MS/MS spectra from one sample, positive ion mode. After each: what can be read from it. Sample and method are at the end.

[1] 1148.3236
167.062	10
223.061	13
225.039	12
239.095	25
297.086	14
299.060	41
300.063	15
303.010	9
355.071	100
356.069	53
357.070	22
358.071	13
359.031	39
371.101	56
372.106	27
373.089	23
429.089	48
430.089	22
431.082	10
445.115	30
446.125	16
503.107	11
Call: Reads as siloxane background ion. Confidence 0.95. Observed at 12.0 min.

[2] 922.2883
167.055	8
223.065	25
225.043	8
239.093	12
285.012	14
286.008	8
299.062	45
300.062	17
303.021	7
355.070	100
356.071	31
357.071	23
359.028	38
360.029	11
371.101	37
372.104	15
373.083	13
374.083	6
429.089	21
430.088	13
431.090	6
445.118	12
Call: Reads as siloxane background ion. Confidence 0.95. Observed at 11.8 min.

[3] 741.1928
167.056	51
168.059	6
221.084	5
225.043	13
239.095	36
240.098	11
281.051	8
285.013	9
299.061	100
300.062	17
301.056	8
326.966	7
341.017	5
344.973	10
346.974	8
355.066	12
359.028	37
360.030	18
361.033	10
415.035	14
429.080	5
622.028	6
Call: Reads as siloxane background ion. Confidence 0.95. Observed at 12.6 min.

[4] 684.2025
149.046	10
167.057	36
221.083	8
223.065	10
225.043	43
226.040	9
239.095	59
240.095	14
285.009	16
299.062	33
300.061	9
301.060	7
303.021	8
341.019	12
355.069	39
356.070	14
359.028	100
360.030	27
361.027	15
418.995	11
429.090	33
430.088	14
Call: Reads as siloxane background ion. Confidence 0.95. Observed at 12.8 min.

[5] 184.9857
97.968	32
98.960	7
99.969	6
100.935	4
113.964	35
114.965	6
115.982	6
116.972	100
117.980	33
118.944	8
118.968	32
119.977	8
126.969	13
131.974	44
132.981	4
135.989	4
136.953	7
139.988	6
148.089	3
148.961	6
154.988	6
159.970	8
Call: Reads as inorganic or metal-containing ion. Confidence 0.80. Observed at 12.5 min.

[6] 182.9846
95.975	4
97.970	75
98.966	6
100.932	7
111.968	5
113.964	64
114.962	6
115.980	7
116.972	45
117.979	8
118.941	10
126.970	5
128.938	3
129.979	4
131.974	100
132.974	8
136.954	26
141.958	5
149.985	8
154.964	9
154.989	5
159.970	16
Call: Reads as inorganic or metal-containing ion. Confidence 0.80. Observed at 12.5 min.

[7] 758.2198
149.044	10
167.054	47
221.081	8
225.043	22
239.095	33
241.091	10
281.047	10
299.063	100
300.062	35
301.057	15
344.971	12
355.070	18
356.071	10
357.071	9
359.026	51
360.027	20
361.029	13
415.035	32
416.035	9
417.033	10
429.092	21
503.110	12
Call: Reads as siloxane background ion. Confidence 0.95. Observed at 12.1 min.

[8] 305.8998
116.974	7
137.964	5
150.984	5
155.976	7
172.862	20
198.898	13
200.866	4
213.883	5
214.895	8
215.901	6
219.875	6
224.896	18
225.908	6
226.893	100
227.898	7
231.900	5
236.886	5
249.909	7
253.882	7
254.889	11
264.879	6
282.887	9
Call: Reads as inorganic or metal-containing ion. Confidence 0.65. Observed at 12.5 min.

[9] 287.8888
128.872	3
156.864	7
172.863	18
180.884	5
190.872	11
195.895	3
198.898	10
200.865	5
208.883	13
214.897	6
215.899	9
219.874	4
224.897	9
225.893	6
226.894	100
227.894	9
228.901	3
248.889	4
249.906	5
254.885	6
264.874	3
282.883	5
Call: Reads as inorganic or metal-containing ion. Confidence 0.80. Observed at 12.6 min.

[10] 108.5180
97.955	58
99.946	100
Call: Reads as inorganic or metal-containing ion. Confidence 0.80. Observed at 12.5 min.

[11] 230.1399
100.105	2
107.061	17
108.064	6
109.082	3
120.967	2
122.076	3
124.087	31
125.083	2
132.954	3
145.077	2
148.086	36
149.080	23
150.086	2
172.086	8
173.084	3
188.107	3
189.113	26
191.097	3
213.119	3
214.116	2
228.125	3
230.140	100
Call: The ion is C12H16N5+. This scan alone may not settle the call. Confidence 0.98. Observed at 12.3 min.
Peak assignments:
230.140 = precursor
189.113 = C10H13N4+
172.086 = C10H10N3+
148.086 = C8H10N3+
145.077 = C9H9N2+
124.087 = C6H10N3+
107.061 = C6H7N2+

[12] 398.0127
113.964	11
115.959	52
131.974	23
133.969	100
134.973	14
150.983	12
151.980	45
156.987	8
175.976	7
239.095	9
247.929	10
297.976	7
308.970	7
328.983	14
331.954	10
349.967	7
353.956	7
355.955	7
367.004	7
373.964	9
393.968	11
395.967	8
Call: Reads as inorganic or metal-containing ion. Confidence 0.80. Observed at 12.9 min.

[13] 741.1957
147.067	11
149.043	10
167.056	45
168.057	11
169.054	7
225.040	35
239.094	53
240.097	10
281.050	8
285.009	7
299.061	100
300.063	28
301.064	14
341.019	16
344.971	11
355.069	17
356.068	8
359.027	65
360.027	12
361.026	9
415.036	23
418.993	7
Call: Reads as siloxane background ion. Confidence 0.95. Observed at 13.7 min.

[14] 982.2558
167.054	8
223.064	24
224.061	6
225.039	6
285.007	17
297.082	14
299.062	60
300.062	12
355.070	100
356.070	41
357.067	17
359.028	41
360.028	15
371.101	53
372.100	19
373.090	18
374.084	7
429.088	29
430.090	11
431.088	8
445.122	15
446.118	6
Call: Reads as siloxane background ion. Confidence 0.95. Observed at 11.9 min.

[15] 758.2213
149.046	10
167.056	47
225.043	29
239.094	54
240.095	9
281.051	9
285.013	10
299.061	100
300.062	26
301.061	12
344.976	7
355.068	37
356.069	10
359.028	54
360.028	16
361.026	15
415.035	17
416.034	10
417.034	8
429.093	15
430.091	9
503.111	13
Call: Reads as siloxane background ion. Confidence 0.95. Observed at 14.0 min.

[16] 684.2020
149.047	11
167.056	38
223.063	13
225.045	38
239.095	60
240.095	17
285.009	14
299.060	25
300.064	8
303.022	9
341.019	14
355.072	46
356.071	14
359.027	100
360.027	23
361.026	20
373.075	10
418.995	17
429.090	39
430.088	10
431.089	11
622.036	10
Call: Reads as siloxane background ion. Confidence 0.95. Observed at 13.4 min.

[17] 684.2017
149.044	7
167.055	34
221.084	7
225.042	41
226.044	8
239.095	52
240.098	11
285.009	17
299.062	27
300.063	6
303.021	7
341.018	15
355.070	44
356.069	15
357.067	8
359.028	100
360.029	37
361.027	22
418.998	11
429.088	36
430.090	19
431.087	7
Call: Reads as siloxane background ion. Confidence 0.95. Observed at 12.3 min.

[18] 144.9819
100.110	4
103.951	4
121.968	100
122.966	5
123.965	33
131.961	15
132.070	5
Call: Reads as inorganic or metal-containing ion. Confidence 0.80. Observed at 12.2 min.

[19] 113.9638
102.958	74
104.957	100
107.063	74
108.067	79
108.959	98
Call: Reads as inorganic or metal-containing ion. Confidence 0.65. Observed at 12.4 min.

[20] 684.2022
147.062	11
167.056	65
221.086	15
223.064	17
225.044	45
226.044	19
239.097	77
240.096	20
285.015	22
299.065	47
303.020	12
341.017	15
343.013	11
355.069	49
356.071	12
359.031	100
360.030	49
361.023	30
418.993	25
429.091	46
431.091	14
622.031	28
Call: Reads as siloxane background ion. Confidence 0.95. Observed at 13.9 min.

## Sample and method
Instrument: maXis
Sample metadata: method: C18 reversed phase LC, maXis Q-TOF, ESI positive; run type: blank
Project: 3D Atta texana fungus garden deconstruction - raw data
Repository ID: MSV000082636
